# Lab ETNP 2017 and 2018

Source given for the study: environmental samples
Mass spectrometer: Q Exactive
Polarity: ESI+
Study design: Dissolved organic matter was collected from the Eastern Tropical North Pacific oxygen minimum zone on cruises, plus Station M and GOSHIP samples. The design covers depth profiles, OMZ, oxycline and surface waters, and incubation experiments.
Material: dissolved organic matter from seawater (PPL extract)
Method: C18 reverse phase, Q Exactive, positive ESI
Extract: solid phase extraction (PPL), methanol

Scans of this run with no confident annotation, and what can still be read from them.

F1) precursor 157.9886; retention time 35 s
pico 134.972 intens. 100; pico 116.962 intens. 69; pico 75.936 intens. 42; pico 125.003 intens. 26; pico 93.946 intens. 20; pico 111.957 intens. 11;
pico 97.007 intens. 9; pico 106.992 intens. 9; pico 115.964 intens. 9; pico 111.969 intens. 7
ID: Reads as inorganic or metal-containing ion. Estimated probability 0.80.

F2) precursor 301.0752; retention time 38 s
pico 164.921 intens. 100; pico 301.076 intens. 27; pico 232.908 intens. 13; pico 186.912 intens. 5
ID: Composition C18H15NaOP+; not identified further. This ion alone may not settle the call. Some main peaks are unassigned, so the spectrum may be mixed.

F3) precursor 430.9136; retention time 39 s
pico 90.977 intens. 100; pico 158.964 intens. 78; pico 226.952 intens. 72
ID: Likely salt cluster ion: C6H6O12Na7+. Estimated probability 0.84.

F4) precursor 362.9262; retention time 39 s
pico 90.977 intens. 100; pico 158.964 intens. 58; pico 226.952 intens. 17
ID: Likely salt cluster ion: C5H5O10Na6+. Estimated probability 0.94.

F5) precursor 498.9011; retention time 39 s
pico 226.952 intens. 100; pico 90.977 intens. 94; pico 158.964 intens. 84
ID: Likely salt cluster ion: C7H3O10F6Na6+. Estimated probability 0.96.

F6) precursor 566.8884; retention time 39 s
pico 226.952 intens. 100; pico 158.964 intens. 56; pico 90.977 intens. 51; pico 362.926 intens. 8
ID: Reads as inorganic or metal-containing ion. Estimated probability 0.80.

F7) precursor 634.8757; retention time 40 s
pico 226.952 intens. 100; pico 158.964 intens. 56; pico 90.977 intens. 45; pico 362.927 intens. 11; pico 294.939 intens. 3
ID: Reads as inorganic or metal-containing ion. Estimated probability 0.80.

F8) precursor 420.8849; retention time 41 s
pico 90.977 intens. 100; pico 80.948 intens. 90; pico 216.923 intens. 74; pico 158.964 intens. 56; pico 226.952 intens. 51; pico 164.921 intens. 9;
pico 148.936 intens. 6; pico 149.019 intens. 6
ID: Reads as inorganic or metal-containing ion. Estimated probability 0.80.

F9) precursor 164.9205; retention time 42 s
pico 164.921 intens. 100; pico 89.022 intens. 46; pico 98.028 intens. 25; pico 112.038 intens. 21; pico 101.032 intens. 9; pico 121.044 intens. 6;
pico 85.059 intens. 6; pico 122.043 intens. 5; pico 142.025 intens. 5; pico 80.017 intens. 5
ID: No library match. No confident formula.

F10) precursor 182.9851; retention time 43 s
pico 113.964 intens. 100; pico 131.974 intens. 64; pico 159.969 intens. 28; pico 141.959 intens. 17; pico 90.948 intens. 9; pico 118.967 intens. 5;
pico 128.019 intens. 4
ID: Reads as inorganic or metal-containing ion. Estimated probability 0.80.

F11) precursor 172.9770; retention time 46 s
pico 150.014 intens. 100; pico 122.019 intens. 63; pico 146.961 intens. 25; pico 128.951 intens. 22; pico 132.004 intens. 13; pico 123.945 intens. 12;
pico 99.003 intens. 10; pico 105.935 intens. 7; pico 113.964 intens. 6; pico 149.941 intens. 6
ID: Reads as inorganic or metal-containing ion. Estimated probability 0.80.

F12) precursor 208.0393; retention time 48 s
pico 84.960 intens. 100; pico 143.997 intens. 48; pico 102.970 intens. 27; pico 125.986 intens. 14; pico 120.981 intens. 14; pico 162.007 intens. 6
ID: Likely calcium adduct ion: CaC7H10N3O2+. Estimated probability 0.80.

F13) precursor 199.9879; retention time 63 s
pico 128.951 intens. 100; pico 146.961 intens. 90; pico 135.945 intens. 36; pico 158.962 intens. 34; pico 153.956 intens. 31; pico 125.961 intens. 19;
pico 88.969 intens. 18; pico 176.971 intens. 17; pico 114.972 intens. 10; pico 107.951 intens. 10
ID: Reads as inorganic or metal-containing ion. Estimated probability 0.80.

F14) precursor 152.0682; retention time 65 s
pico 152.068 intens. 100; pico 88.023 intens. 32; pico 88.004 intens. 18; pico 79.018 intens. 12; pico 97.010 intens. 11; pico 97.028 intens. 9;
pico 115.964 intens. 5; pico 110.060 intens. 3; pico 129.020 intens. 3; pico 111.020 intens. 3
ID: Composition C6H11NNaO2+; not identified further. This ion alone may not settle the call.

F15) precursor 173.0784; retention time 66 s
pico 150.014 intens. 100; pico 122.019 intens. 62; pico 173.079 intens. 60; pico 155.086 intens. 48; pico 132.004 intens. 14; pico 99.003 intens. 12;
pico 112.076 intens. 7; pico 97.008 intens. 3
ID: Tentative composition C6H14NaO4+. A better scan would help confirm this. Some main peaks are unassigned, so the spectrum may be mixed.
